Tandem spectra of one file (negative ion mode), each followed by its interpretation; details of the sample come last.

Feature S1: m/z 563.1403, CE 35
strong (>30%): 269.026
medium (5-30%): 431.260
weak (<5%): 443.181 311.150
Best ion formula, uncertain: C26H27O14-. This ion alone may not settle the call. Eluted at 46.4 min.

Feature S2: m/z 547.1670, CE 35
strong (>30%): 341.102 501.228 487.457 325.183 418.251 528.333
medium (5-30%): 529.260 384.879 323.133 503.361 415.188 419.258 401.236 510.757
Best ion formula, uncertain: C23H31O15-. A better scan would help confirm this. Some main peaks are unassigned, so the spectrum may be mixed. Eluted at 45.6 min.

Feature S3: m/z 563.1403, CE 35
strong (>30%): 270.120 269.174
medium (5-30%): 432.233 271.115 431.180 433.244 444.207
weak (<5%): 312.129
Best ion formula, uncertain: C26H27O14-. This ion alone may not settle the call. Some main peaks are unassigned, so the spectrum may be mixed. Eluted at 46.4 min.

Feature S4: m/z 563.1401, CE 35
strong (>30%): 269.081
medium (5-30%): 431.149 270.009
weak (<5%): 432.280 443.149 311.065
Best ion formula, uncertain: C26H27O14-. (p = 0.78). Eluted at 46.1 min.
Peaks:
- 269.081 = C16H13O4-
Candidates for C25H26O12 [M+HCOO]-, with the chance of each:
- 6'-Malonyl-3-Glu Medicarpin (NMR), COc1ccc2c(c1)OC1c3ccc(OC4OC(COC(=O)CC(=O)O)C(O)C(O)C4O)cc3OCC21 (0.44)
- none of these (0.56)

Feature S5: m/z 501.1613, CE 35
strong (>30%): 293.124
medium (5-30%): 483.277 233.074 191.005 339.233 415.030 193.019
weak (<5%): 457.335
Best ion formula, uncertain: C22H29O13-. This ion alone may not settle the call. (p = 0.69). Eluted at 45.6 min.
Peaks:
- 191.005 = C2H7O10-
- 293.124 = C12H21O8-

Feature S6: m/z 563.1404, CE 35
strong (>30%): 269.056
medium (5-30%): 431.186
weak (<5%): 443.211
Best ion formula, uncertain: C26H27O14-. A better scan would help confirm this. Some main peaks are unassigned, so the spectrum may be mixed. Eluted at 46.0 min.

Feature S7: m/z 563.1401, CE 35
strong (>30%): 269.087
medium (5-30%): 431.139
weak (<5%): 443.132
Composition C26H27O14-; not identified further. A better scan would help confirm this. (p = 0.97). Eluted at 46.0 min.
Peaks:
- 269.087 = C9H17O9-
Candidates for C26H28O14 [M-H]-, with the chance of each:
- Apiin, O=c1cc(-c2ccc(O)cc2)oc2cc(OC3OC(CO)C(O)C(O)C3OC3OCC(O)(CO)C3O)cc(O)c12 (0.12)
- O=c1cc(-c2ccc(O)cc2)oc2cc(OC3OC(CO)C(OC4OCC(O)(CO)C4O)C(O)C3O)cc(O)c12 (0.03)
- none of these (0.85)

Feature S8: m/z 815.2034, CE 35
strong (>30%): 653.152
Likely formula C38H40O20 ([M-H]-, ion C38H39O20-). (p = 0.72). Eluted at 45.5 min.
Peaks:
- 653.152 = C32H29O15-

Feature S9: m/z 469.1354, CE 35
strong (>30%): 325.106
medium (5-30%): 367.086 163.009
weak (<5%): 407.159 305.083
Composition C21H25O12-; not identified further. A better scan would help confirm this. Eluted at 45.7 min.

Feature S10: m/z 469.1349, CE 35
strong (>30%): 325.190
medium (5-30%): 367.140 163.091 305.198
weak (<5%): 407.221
Composition C21H25O12-; not identified further. A better scan would help confirm this. Some main peaks are unassigned, so the spectrum may be mixed. Eluted at 46.1 min.

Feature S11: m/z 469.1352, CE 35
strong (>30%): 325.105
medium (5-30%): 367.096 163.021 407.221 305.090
Composition C21H25O12-; not identified further. A better scan would help confirm this. Eluted at 45.7 min.

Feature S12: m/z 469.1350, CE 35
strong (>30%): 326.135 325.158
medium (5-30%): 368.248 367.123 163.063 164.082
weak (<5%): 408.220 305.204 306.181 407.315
Composition C21H25O12-; not identified further. A better scan would help confirm this. Eluted at 45.9 min.

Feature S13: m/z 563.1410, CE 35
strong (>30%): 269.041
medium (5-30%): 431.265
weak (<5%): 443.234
Likely formula C26H28O14 ([M-H]-, ion C26H27O14-). (p = 0.75). Eluted at 46.0 min.
Candidates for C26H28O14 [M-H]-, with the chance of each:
- Apiin, O=c1cc(-c2ccc(O)cc2)oc2cc(OC3OC(CO)C(O)C(O)C3OC3OCC(O)(CO)C3O)cc(O)c12 (0.26)
- O=c1cc(-c2ccc(O)cc2)oc2cc(OC3OC(CO)C(OC4OCC(O)(CO)C4O)C(O)C3O)cc(O)c12 (0.06)
- O=c1cc(-c2ccc(OC3OC(CO)C(OC4OC(CO)C(O)C4O)C(O)C3O)cc2)oc2cc(O)cc(O)c12 (0.05)
- O=c1cc(-c2ccc(O)cc2)oc2cc(OC3OC(CO)C(O)C(O)C3OC3OCC(O)C(O)C3O)cc(O)c12 (0.04)
- lucidin 3-O-beta-primveroside, O=C1c2ccccc2C(=O)c2c1cc(OC1OC(COC3OCC(O)C(O)C3O)C(O)C(O)C1O)c(CO)c2O (0.04)
- none of these (0.55)

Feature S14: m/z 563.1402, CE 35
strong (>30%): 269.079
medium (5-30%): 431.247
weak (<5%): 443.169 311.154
Best ion formula, uncertain: C26H27O14-. This ion alone may not settle the call. Some main peaks are unassigned, so the spectrum may be mixed. Eluted at 46.4 min.

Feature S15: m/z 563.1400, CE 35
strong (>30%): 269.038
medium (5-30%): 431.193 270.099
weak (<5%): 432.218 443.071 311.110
Best ion formula, uncertain: C26H27O14-. A better scan would help confirm this. Eluted at 46.1 min.

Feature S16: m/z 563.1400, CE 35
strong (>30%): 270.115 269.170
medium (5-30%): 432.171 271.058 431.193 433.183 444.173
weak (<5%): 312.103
Best ion formula, uncertain: C26H27O14-. This ion alone may not settle the call. Some main peaks are unassigned, so the spectrum may be mixed. Eluted at 46.3 min.

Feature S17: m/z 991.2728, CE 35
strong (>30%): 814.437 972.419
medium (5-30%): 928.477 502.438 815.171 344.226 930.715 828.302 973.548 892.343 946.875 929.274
Best ion formula, uncertain: C45H51O25-. A better scan would help confirm this. Some main peaks are unassigned, so the spectrum may be mixed. Eluted at 46.4 min.

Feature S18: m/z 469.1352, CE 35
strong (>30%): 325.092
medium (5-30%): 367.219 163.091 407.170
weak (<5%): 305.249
Best ion formula, uncertain: C21H25O12-. (p = 0.59). Eluted at 45.7 min.
Peaks:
- 325.092 = C15H17O8-

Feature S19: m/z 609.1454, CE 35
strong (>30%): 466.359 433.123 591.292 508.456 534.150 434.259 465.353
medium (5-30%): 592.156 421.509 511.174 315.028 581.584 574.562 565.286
Composition C27H29O16-; not identified further. This ion alone may not settle the call. Some main peaks are unassigned, so the spectrum may be mixed. Eluted at 46.3 min.

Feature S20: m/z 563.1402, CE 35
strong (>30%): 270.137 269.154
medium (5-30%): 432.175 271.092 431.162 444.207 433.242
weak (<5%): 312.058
Best ion formula, uncertain: C26H27O14-. This ion alone may not settle the call. Some main peaks are unassigned, so the spectrum may be mixed. Eluted at 46.4 min.

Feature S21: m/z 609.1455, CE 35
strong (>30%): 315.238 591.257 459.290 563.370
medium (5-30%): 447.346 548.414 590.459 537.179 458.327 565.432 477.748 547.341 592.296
Best ion formula, uncertain: C27H29O16-. Some main peaks are unassigned, so the spectrum may be mixed. Eluted at 46.5 min.

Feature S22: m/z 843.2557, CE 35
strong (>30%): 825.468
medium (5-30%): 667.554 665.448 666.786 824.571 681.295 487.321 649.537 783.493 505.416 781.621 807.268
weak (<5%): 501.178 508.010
Best ion formula, uncertain: C37H47O22-. Some main peaks are unassigned, so the spectrum may be mixed. Eluted at 45.7 min.

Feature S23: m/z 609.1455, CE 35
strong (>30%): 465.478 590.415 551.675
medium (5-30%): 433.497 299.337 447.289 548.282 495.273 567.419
Best ion formula, uncertain: C27H29O16-. Some main peaks are unassigned, so the spectrum may be mixed. Eluted at 46.1 min.

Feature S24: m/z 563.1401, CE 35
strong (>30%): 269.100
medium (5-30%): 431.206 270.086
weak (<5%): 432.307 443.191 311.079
Best ion formula, uncertain: C26H27O14-. A better scan would help confirm this. Eluted at 46.0 min.

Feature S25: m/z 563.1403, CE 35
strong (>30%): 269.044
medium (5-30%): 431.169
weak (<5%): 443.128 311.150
Composition C26H27O14-; not identified further. A better scan would help confirm this. Eluted at 46.5 min.

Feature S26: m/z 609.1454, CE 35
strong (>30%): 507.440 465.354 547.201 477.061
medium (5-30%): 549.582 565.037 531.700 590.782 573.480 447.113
Composition C27H29O16-; not identified further. Some main peaks are unassigned, so the spectrum may be mixed. Eluted at 46.1 min.

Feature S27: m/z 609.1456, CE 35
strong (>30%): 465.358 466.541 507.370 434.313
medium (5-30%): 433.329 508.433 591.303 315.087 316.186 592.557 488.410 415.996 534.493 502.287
Best ion formula, uncertain: C27H29O16-. Some main peaks are unassigned, so the spectrum may be mixed. Eluted at 46.4 min.

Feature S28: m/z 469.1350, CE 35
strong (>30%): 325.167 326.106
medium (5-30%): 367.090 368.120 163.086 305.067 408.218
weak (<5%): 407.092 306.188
Best ion formula, uncertain: C21H25O12-. Eluted at 45.9 min.

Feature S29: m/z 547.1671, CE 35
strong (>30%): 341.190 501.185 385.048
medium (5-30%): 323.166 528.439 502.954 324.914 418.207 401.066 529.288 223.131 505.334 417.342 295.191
Best ion formula, uncertain: C23H31O15-. A better scan would help confirm this. Some main peaks are unassigned, so the spectrum may be mixed. Eluted at 45.5 min.

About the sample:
Listed for the study as a whole: Petroselinum crispum, blank sample
MS platform: LTQ-FT (Thermo Fisher Scientific)
Run details: cultivar: Paramount; treatment: greenhouse grown, 34S labeled; organism: Petroselinum crispum
Dataset: LC-MS analysis of parsley
Accession: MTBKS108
